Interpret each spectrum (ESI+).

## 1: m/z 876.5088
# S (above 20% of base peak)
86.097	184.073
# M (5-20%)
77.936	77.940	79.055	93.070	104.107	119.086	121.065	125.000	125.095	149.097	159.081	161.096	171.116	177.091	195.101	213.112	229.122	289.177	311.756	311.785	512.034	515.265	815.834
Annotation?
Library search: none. No formula scored well. By mass alone: 149.097 C10H13O+, 121.065 C8H9O+, 119.086 C9H11+, 104.107 C5H14NO+, 93.070 C7H9+, 86.097 C5H12N+, 79.055 C6H7+. tR 12.2 min.

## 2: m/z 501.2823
# S (above 20% of base peak)
117.055 [C5H9O3+]	329.268 [C19H37O4+]
# M (5-20%)
98.985 [H4O4P+]	155.010 [C3H8O5P+]	197.021 [C5H10O6P+]	253.047 [C8H14O7P+]	311.258
# W (below 5%)
173.021 [C3H10O6P+]
Which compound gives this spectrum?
Tentatively the lipid LPG 16:0;O (C22H45O10P, [M+H]+). Confidence 0.75. tR 12.0 min.

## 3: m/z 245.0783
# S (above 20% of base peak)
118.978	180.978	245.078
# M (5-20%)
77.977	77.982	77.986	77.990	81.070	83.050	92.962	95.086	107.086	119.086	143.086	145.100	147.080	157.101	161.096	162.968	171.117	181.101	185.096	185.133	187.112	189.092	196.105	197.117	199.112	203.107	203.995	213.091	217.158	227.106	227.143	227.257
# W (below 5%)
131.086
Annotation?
Ion formula probably C12H14NaO4+. This scan alone may not settle the call. tR 10.7 min.

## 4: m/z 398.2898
# S (above 20% of base peak)
79.055 [C6H7+]	81.070 [C6H9+]	91.055 [C7H7+]	93.070 [C7H9+]	95.086 [C7H11+]	97.065 [C6H9O+]	105.070 [C8H9+]	107.086 [C8H11+]	117.070 [C9H9+]	119.086 [C9H11+]	121.065 [C8H9O+]	121.101	129.070 [C10H9+]	131.086 [C10H11+]	133.101	141.070 [C11H9+]	143.085 [C11H11+]	145.101	147.117 [C11H15+]	149.096 [C10H13O+]	155.086 [C12H11+]	157.101 [C12H13+]	159.117 [C12H15+]	161.096 [C11H13O+]	169.101 [C13H13+]	171.116 [C13H15+]	173.132 [C13H17+]	175.112 [C12H15O+]	183.117 [C14H15+]	185.132 [C14H17+]	197.133 [C15H17+]	201.128 [C14H17O+]	219.138	281.190 [C20H25O+]	299.200	362.361
Identity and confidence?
Likely formula C22H36O5 ([M+NH4]+, ion C22H40NO5+). Confidence 0.79. tR 11.7 min.

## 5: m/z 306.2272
# S (above 20% of base peak)
117.070 [C9H9+]	119.086 [C9H11+]	133.101	161.096 [C11H13O+]	193.122 [C12H17O2+]	225.148 [C13H21O3+ (loss of C2H11NO2)]
# M (5-20%)
79.055 [C6H7+]	86.097	91.055 [C7H7+]	93.070 [C7H9+]	105.070 [C8H9+]	107.086 [C8H11+]	126.022	135.081 [C9H11O+]	143.086 [C11H11+]	163.112 [C11H15O+]	171.117	195.138 [C12H19O2+]	271.170	289.180
# W (below 5%)
85.065 [C5H9O+]	95.086 [C7H11+]	121.102	135.117 [C10H15+]	167.107 [C10H15O2+]	229.158
What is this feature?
Ion formula probably C15H32NO5+. This spectrum alone may not be enough to confirm it. Confidence 0.77. tR 11.3 min.

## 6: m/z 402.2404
# S (above 20% of base peak)
79.055 [C6H7+]	81.070 [C6H9+]	91.055 [C7H7+]	93.070 [C7H9+]	95.086 [C7H11+]	105.070 [C8H9+]	107.086 [C8H11+]	117.070 [C9H9+]	119.086 [C9H11+]	121.101	129.070 [C10H9+]	131.086 [C10H11+]	133.101	141.070 [C11H9+]	143.085 [C11H11+]	145.101	149.096 [C10H13O+]	155.085 [C12H11+]	157.101 [C12H13+]	159.117 [C12H15+]	161.096 [C11H13O+]	169.101 [C13H13+]	171.117 [C13H15+]	173.133 [C13H17+]	183.117 [C14H15+]	185.132 [C14H17+]	197.132 [C15H17+]	201.127 [C14H17O+]	207.117 [C16H15+]	211.112 [C15H15O+]	229.122	237.165 [C18H21+]	263.180	281.190 [C17H28ClN+•]	283.263	313.215
What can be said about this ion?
Ion formula probably C21H37ClNO4+. Confidence 0.64. tR 12.1 min.

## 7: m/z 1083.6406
# S (above 20% of base peak)
184.073 [C5H15NO4P+]
# M (5-20%)
86.097 [C5H12N+]	104.107 [C5H14NO+]	542.327
# W (below 5%)
311.819
Annotation?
Ion formula probably C56H97N2O14P2+. Confidence 0.77. tR 11.6 min.

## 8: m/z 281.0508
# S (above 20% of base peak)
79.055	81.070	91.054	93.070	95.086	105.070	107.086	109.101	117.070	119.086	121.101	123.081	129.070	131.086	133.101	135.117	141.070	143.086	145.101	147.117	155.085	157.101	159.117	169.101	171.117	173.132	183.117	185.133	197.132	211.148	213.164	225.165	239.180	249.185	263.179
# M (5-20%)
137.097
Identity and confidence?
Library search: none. No formula scored well. By mass alone: 79.055 C6H7+. tR 12.3 min.

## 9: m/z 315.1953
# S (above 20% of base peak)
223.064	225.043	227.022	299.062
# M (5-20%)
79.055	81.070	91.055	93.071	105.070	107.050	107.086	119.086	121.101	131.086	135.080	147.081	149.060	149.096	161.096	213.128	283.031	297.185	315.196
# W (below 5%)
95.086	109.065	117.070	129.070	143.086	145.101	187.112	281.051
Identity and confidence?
Likely formula C20H26O3 ([M+H]+, ion C20H27O3+). Much of the strong signal is not assigned to this ion. tR 11.7 min.

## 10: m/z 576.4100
# S (above 20% of base peak)
89.060 [C4H9O2+]	121.065 [C8H9O+]	133.086	177.112 [C8H17O4+]	233.190	277.216 [C18H29O2+]	447.257	559.385 [C30H55O9+ (loss of NH3)]
# M (5-20%)
87.044 [C4H7O2+]	91.055 [C7H7+]	93.070 [C7H9+]	147.081 [C10H11O+]	149.096 [C10H13O+]	165.091 [C10H13O2+]	167.106 [C10H15O2+]	191.107 [C12H15O2+]	209.117 [C12H17O3+]	321.243
# W (below 5%)
95.086 [C7H11+]	105.070 [C8H9+]	121.101	135.116 [C10H15+]	163.112 [C11H15O+]	259.205
Best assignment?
[M+NH4]+ of C30H54O9; best candidate, uncertain: Anapoe-X-114, CC(C)(C)CC(C)(C)c1ccc(OCCOCCOCCOCCOCCOCCOCCOCCO)cc1. Confidence 0.52. tR 12.2 min.
Structure candidates for C30H54O9 [M+NH4]+, most likely first: Anapoe-X-114, CC(C)(C)CC(C)(C)c1ccc(OCCOCCOCCOCCOCCOCCOCCOCCO)cc1, p=52% | CCCCCCCCc1ccc(OCCOCCOCCOCCOCCOCCOCCOCCO)cc1, p=11% | other, p=37%

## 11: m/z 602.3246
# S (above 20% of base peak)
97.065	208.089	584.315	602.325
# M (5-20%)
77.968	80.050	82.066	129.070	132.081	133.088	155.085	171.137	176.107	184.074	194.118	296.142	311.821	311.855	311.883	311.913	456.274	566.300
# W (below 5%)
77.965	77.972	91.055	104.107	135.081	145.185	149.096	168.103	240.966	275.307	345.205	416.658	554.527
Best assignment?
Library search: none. No formula scored well. Precursor loses H2O to 584.315. By mass alone: 168.103 C9H14NO2+, 135.081 C9H11O+, 132.081 C9H10N+, 129.070 C10H9+, 104.107 C5H14NO+, 97.065 C6H9O+, 91.055 C7H7+, 82.066 C5H8N+, 80.050 C5H6N+. tR 11.1 min.

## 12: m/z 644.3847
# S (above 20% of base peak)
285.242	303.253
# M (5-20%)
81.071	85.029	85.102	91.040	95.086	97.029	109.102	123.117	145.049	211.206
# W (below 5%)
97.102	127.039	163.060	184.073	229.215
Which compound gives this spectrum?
Ion formula C29H58NO14+; adduct and structure open. tR 11.3 min.

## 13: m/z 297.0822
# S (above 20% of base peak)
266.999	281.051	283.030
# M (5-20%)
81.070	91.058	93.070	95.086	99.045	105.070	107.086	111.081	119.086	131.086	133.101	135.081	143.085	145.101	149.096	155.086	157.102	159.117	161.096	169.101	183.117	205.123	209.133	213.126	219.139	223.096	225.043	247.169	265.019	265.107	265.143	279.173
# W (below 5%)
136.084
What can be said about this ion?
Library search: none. No formula scored well. By mass alone: 99.045 C5H7O2+, 95.086 C7H11+, 93.070 C7H9+, 81.070 C6H9+. tR 10.9 min.

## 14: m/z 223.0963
# S (above 20% of base peak)
149.023 [C8H5O3+ (loss of C4H10O)]	177.055 [C10H9O3+ (loss of C2H6O)]
Annotation?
[M+H]+ of C12H14O4; best candidate, uncertain: Diethyl phthalate, CCOC(=O)c1ccccc1C(=O)OCC. Confidence 0.66. tR 10.7 min.
Structure candidates for C12H14O4 [M+H]+, most likely first: Diethyl phthalate, CCOC(=O)c1ccccc1C(=O)OCC, p=66% | Monobutyl phthalate, CCCCOC(=O)c1ccccc1C(=O)O, p=5% | other, p=29%

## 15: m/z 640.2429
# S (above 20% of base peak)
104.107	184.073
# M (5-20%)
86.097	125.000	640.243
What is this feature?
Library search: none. No formula scored well. By mass alone: 104.107 C5H14NO+, 86.097 C5H12N+. tR 10.6 min.

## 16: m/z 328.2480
# S (above 20% of base peak)
79.055 [C6H7+]	81.071 [C6H9+]	91.055 [C7H7+]	93.071 [C7H9+]	105.070 [C8H9+]	107.086 [C8H11+]	117.070 [C9H9+]	119.086 [C9H11+]	126.022	133.101	137.096 [C9H13O+]	143.085 [C11H11+]	145.101	151.112 [C10H15O+]	159.117 [C12H15+]	161.096 [C11H13O+]	161.132 [C12H17+]	175.148 [C13H19+]	179.107 [C11H15O2+]	180.114 [C11H16O2+•]	185.133	203.143	224.165 [C13H22NO2+]
# M (5-20%)
95.086 [C7H11+]	121.101	125.060 [C7H9O2+]	129.070 [C10H9+]	131.086 [C10H11+]	135.081 [C9H11O+]	147.080 [C10H11O+]	147.117 [C11H15+]	157.101 [C12H13+]	165.091 [C10H13O2+]	187.112	191.144	219.138
What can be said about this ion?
Ion formula probably C18H34NO4+. Confidence 0.82. tR 12.0 min.

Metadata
Source given for the study: environmental samples
MS platform: Q Exactive
Preparation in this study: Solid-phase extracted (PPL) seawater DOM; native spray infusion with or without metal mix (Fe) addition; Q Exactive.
Treatment: metal mix added
Material: surface seawater DOM (PPL extract)
Setting: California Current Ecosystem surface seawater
Method: native electrospray, Q Exactive
Title: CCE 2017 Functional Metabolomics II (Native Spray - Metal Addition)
